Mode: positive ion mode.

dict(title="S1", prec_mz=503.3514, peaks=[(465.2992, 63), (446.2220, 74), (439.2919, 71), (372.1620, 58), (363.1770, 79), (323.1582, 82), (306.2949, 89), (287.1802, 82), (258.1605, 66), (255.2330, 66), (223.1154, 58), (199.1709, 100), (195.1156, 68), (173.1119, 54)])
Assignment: Best ion formula, uncertain: C25H52NaO8+. Another ion of the same compound would help confirm this. It comes off at 5.7 min.

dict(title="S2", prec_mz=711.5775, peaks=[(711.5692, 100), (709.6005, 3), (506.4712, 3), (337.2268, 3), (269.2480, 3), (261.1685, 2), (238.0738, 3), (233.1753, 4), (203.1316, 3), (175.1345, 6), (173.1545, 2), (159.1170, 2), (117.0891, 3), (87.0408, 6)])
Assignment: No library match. No formula scored well. Low-mass fragments fit 173.1545 C10H21O2+, 159.1170 C12H15+. It comes off at 9.4 min.

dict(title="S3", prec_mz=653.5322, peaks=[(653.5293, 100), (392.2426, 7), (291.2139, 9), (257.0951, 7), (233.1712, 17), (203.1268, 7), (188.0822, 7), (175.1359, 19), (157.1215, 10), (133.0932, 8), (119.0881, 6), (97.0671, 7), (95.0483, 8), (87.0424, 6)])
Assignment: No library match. No formula scored well. It comes off at 9.0 min.

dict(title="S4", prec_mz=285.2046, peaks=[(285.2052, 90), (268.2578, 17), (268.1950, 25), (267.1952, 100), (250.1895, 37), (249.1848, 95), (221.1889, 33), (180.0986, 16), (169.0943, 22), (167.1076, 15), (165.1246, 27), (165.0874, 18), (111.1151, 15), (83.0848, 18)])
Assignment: C16H29O4+; most likely C16H28O4 as [M+H]+. No structure assigned. It comes off at 5.5 min.

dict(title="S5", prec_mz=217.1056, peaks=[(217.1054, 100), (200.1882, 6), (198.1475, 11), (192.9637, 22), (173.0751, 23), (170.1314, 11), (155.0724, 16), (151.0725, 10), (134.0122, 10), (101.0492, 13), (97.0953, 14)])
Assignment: Best ion formula, uncertain: C10H17O5+. This scan alone may not settle the call. Much of the strong signal is not assigned to this ion. It comes off at 3.4 min.

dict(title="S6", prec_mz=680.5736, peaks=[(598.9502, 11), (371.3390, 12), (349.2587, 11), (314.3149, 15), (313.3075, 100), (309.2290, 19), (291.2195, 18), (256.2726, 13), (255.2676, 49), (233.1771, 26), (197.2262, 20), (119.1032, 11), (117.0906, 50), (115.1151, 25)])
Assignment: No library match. No formula scored well. It comes off at 9.5 min.

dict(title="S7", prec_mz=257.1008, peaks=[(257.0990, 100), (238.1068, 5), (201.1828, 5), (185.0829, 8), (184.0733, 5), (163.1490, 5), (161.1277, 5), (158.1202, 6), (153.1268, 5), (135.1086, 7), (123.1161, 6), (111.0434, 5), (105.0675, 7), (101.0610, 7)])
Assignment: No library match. No formula scored well. Mass differences fit C6H10O4 to 111.0434. It comes off at 2.3 min.

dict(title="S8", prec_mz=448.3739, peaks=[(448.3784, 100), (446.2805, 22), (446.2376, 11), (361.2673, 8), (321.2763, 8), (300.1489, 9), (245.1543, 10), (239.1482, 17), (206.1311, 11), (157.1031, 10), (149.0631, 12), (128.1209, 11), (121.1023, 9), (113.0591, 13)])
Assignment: Ion formula C26H51NNaO3+; adduct and structure open. Another ion of the same compound would help confirm this. It comes off at 8.7 min.

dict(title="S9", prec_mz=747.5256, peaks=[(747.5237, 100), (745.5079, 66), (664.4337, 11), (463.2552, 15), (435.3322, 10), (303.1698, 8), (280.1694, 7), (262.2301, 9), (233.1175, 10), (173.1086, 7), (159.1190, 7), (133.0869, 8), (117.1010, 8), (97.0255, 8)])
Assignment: Best ion formula, uncertain: C38H76NaO12+. This scan alone may not settle the call. It comes off at 8.2 min.

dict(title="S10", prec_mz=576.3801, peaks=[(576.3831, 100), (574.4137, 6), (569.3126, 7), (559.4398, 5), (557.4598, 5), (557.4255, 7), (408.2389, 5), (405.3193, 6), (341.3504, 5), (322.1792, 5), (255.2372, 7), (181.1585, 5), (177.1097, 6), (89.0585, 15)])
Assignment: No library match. No formula scored well. Low-mass fragments fit 89.0585 C4H9O2+. Often a marker: 89.0585 (polyethylene glycol unit); isomers are possible. It comes off at 8.3 min.

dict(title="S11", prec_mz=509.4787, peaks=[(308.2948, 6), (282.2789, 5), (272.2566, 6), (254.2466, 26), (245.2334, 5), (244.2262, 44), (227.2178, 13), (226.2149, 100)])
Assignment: Best ion formula, uncertain: C32H62NO3+. What was isolated is the M+1 isotope of that ion. Estimated probability 0.50. It comes off at 9.7 min.

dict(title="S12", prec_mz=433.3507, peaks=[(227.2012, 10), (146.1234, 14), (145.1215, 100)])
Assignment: Best ion formula, uncertain: C24H49O6+. Estimated probability 0.82. It comes off at 6.4 min.
Fragment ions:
- m/z 145.1215 C8H17O2+
- m/z 227.2012 C14H27O2+

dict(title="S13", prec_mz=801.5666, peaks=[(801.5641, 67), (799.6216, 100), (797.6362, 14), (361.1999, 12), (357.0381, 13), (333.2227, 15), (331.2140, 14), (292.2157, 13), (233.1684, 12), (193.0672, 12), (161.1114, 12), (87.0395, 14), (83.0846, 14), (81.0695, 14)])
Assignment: Best ion formula, uncertain: C42H82NaO12+. This scan alone may not settle the call. It comes off at 9.1 min.

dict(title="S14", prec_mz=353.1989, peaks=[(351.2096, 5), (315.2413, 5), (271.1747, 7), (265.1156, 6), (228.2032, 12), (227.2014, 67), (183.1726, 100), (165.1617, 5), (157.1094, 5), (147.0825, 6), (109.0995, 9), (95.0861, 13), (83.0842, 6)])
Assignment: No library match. No formula scored well. Low-mass fragments fit 95.0861 C7H11+, 83.0842 C6H11+. It comes off at 5.1 min.

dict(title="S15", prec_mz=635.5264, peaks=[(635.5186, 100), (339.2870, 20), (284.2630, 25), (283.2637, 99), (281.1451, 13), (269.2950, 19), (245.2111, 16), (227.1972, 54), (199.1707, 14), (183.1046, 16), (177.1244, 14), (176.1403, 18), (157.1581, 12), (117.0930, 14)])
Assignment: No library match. No formula scored well. It comes off at 9.6 min.

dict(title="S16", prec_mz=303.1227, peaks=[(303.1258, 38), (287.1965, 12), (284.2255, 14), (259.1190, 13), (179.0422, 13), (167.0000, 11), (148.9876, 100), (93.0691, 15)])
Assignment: Best ion formula, uncertain: C12H24NaO5S+. Estimated probability 0.57. It comes off at 4.5 min.
Chance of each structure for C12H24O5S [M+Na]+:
- 0.42 2-decanoyloxyethanesulfonic acid, CCCCCCCCCC(=O)OCCS(=O)(=O)O
- 0.58 not listed
Fragment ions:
- m/z 93.0691 C7H9+
- m/z 148.9876 C2H6NaO4S+
- m/z 167.0000 C4H7O5S+
- m/z 303.1258 C12H24NaO5S+ precursor

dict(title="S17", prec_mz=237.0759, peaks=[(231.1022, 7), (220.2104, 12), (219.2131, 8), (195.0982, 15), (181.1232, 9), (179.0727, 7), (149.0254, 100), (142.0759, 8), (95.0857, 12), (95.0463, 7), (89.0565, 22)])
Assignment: Ion formula C12H13O5+; adduct and structure open. This scan alone may not settle the call. Much of the strong signal is not assigned to this ion. It comes off at 3.6 min.

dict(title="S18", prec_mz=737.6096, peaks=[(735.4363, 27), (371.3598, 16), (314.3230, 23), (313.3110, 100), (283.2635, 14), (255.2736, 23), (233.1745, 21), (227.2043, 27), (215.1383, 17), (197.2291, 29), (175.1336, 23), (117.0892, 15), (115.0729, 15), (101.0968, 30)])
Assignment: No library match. No formula scored well. Low-mass fragments fit 101.0968 C6H13O+. It comes off at 9.7 min.

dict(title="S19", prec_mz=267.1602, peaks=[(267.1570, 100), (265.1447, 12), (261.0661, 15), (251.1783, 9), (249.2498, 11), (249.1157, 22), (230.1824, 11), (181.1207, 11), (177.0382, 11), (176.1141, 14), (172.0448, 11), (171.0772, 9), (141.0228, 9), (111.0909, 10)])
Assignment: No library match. No formula scored well. It comes off at 3.1 min.

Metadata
Species: Homo sapiens
Instrument: maXis
Preparation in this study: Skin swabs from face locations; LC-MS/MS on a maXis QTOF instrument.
Time: day 14, 24 hours after use
Treatment: Colgate facial cleanser
Material: facial skin swab
Dataset: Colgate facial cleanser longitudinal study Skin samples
